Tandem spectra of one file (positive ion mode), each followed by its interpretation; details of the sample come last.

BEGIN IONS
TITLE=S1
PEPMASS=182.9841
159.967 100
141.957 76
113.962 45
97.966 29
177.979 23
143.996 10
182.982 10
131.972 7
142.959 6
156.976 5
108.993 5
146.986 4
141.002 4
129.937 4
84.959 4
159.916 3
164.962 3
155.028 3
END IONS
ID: Likely inorganic or metal-containing ion. Retention 0.4 min.

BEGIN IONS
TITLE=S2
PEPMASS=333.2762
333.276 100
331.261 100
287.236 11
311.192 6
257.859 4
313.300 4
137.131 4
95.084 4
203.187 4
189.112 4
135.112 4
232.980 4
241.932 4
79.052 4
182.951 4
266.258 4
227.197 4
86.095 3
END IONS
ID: Ion formula probably C20H38NaO2+. This ion alone may not settle the call. Retention 0.4 min.

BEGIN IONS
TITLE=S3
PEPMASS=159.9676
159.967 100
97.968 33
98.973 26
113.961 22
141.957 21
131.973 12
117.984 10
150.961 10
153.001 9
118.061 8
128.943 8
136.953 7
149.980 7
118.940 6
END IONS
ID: Likely calcium adduct ion: CaC4H3NO2Na+. Retention 0.4 min.

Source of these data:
MS platform: maXis
Sample: method: reverse phase C18, ESI positive, maXis Impact HD; run type: blank
Project: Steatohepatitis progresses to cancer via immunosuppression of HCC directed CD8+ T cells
